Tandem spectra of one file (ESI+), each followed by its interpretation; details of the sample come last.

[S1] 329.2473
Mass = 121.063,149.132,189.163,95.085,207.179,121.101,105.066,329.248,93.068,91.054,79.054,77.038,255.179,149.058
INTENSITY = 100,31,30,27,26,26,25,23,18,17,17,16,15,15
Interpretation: C22H33O2+; most likely C22H32O2 as [M+H]+. No structure assigned. Observed at 4.2 min.
Candidates for C22H32O2 [M+H]+, with the chance of each: CC12C=CC(=O)C=C1CCC1C2CCC2(C)C(CCCO)CCC12: 0.30; CC(CO)C1CCC2C3CCC4=CC(=O)C=CC4(C)C3CCC12C: 0.16; not listed: 0.54

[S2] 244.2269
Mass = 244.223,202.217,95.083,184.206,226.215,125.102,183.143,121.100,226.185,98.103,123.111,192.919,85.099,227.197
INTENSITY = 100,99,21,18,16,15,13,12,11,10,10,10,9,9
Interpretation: Mass differences fit H2O to 226.215, C2H4O2 to 184.206. No formula scored well. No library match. Observed at 4.1 min.

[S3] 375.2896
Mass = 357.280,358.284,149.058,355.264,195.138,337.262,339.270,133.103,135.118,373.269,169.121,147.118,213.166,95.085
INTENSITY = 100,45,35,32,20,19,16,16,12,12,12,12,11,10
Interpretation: The ion is C24H39O3+. Observed at 4.2 min.

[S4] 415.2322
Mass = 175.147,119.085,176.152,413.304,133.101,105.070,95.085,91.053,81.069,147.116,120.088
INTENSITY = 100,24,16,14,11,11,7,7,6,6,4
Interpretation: Assigned ions: 175.147 C13H19+, 133.101 C10H13+, 119.085 C9H11+. C21H35O8+; most likely C21H34O8 as [M+H]+. No structure assigned. Observed at 4.2 min.
Candidates for C21H34O8 [M+H]+, with the chance of each: CC(=O)OC(C)C=CC1=C(C)CC(OC2OC(CO)C(O)C(O)C2O)CC1(C)C (in silico): 0.11; not listed: 0.89

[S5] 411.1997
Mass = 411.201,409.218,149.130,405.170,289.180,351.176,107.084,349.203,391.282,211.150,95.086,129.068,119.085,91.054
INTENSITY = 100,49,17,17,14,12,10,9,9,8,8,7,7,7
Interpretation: Mass differences fit C2H4O2 to 351.176. Fragments with one fitting formula: 119.085 C9H11+, 107.084 C8H11+, 91.054 C7H7+. No formula scored well. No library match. Observed at 4.1 min.

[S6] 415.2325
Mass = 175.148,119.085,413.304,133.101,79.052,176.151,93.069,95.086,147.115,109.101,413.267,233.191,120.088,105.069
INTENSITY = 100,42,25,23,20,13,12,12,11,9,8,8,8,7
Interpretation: Best ion formula, uncertain: C21H35O8+. A better scan would help confirm this. Observed at 4.2 min.

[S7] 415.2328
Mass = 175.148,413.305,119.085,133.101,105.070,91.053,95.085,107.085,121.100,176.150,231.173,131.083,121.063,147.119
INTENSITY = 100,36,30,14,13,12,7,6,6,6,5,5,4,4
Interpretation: C21H35O8+; most likely C21H34O8 as [M+H]+. No structure assigned. A better scan would help confirm this. Observed at 4.1 min.

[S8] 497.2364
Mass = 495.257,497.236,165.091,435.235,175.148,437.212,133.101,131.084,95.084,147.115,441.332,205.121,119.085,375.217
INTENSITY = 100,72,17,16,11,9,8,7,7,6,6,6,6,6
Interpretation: Fragments with one fitting formula: 131.084 C10H11+, 119.085 C9H11+, 95.084 C7H11+. No formula scored well. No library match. Observed at 4.1 min.

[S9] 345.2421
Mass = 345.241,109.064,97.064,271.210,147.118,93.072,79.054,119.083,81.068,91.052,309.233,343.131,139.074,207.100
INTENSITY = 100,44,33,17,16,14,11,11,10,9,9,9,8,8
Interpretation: Tentatively Testosterone propionate, CCC(=O)OC1CCC2C3CCC4=CC(=O)CCC4(C)C3CCC12C or a related isomer (C22H32O3, [M+H]+). Observed at 4.1 min.

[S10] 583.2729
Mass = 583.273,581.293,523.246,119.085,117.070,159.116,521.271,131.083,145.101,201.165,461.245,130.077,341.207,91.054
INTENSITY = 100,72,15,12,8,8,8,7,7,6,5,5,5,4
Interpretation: Fragments with one fitting formula: 159.116 C12H15+, 145.101 C11H13+, 119.085 C9H11+, 91.054 C7H7+. No formula scored well. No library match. Observed at 4.2 min.

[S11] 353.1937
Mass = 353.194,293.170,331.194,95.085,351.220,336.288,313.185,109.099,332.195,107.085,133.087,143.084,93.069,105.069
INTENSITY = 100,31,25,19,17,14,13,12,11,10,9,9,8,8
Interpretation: Mass differences fit C2H4O2 to 293.170. Fragments with one fitting formula: 143.084 C11H11+, 107.085 C8H11+, 105.069 C8H9+, 95.085 C7H11+, 93.069 C7H9+. No formula scored well. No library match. Observed at 4.3 min.

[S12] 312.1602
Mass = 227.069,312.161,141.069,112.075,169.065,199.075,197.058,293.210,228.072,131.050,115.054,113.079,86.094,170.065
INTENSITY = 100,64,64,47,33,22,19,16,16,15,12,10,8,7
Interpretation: Ranked ion formulas (unconfirmed): C19H22NO3+ (48% of fragment height). Under C19H22NO3+: fragments: 227.069 C14H11O3+, 141.069 C11H9+, 112.075 C6H10NO+. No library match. Observed at 4.3 min.

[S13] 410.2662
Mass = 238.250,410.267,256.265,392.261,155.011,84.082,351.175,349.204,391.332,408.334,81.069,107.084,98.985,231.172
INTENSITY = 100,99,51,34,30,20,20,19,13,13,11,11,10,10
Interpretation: Fragments with one fitting formula: 107.084 C8H11+, 81.069 C6H9+. No formula scored well. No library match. Observed at 4.2 min.

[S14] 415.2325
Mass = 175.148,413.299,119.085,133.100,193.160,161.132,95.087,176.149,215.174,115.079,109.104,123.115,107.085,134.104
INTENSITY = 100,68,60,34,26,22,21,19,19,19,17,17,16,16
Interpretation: C21H35O8+; most likely C21H34O8 as [M+H]+. No structure assigned. Observed at 4.2 min.

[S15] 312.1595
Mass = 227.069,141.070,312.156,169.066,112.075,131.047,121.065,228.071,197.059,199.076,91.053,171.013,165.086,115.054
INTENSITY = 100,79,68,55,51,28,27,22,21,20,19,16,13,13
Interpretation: The ion is C19H22NO3+. A better scan would help confirm this. Observed at 4.2 min.

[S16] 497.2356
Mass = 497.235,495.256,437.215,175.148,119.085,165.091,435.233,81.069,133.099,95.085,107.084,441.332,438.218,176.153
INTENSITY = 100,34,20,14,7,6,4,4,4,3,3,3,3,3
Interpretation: Main product ions: 437.215 C23H33O8+, 435.233 C22H36NaO7+, 119.085 C9H11+. Best ion formula, uncertain: C23H38NaO10+. Observed at 4.1 min.

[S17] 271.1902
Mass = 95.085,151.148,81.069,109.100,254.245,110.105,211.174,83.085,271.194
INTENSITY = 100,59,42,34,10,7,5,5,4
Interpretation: Peaks explained: 151.148 C11H19+, 95.085 C7H11+. C15H27O4+; most likely C15H26O4 as [M+H]+. No structure assigned. Observed at 4.3 min.

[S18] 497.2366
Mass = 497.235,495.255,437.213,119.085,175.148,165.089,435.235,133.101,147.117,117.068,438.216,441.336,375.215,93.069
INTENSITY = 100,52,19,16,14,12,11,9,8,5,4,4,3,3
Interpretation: Mass differences fit C2H4O2 to 437.213. Best ion formula, uncertain: C23H38NaO10+. A better scan would help confirm this. Observed at 4.1 min.

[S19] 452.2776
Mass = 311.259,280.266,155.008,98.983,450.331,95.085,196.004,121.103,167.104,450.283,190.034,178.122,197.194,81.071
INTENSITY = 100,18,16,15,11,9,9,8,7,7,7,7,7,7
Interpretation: Peaks explained: 178.122 C11H16NO+, 98.983 H4O4P+, 95.085 C7H11+. The ion is C21H43NO7P+. Observed at 4.3 min.

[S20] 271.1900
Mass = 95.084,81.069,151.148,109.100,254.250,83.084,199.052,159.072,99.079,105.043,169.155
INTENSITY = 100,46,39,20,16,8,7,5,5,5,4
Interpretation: The ion is C15H27O4+. A better scan would help confirm this. Observed at 4.3 min.

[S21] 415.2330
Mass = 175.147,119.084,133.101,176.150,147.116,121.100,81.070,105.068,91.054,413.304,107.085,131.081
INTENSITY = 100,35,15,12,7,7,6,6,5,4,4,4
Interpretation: Fragment formulas: 175.147 C13H19+, 119.084 C9H11+. C21H35O8+; most likely C21H34O8 as [M+H]+. No structure assigned. Observed at 4.2 min.
Candidates for C21H34O8 [M+H]+, with the chance of each: CC(=O)OC(C)C=CC1=C(C)CC(OC2OC(CO)C(O)C(O)C2O)CC1(C)C (in silico): 0.11; not listed: 0.89

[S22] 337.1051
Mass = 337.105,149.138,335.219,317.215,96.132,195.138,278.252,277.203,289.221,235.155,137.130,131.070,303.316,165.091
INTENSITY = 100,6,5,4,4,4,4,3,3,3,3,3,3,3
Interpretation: Fragments with one fitting formula: 131.070 C6H11O3+. No formula scored well. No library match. Observed at 4.2 min.

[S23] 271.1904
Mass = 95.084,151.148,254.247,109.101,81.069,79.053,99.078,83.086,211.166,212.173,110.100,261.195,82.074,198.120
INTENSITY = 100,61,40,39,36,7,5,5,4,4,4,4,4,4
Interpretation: C15H27O4+; most likely C15H26O4 as [M+H]+. No structure assigned. A better scan would help confirm this. Observed at 4.3 min.

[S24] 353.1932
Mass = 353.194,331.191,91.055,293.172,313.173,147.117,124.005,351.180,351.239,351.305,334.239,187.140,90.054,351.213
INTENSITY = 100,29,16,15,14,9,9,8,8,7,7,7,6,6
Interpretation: Fragments with one fitting formula: 90.054 C3H8NO2+. No formula scored well. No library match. Observed at 4.2 min.

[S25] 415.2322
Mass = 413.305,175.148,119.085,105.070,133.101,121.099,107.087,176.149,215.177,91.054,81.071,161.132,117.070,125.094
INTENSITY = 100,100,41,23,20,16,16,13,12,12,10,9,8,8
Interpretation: C21H35O8+; most likely C21H34O8 as [M+H]+. No structure assigned. A better scan would help confirm this. Observed at 4.1 min.

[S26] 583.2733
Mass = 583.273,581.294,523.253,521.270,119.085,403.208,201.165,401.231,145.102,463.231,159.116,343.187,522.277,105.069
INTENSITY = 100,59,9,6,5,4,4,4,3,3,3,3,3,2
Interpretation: Fragments with one fitting formula: 159.116 C12H15+, 119.085 C9H11+. No formula scored well. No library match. Observed at 4.2 min.

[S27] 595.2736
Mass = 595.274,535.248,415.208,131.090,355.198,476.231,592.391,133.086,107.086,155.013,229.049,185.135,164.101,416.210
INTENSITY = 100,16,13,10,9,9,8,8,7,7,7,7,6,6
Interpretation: Mass differences fit C2H4O2 to 535.248, C6H12O6 to 415.208. No formula scored well. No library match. Observed at 4.2 min.

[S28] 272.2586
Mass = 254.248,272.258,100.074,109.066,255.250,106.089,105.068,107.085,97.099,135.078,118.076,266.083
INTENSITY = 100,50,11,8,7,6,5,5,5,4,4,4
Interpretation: The ion is C16H34NO2+. A better scan would help confirm this. Observed at 4.1 min.

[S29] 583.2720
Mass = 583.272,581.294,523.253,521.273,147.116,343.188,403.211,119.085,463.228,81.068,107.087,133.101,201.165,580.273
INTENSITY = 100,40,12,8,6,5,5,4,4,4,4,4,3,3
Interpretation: Fragments with one fitting formula: 147.116 C11H15+, 119.085 C9H11+. No formula scored well. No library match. Observed at 4.2 min.

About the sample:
Sample origin: Homo sapiens
Acquired on: maXis
Material: feces (swab extract)
Extract: 90% ethanol
Data set: AMG 500 09202016
Keywords: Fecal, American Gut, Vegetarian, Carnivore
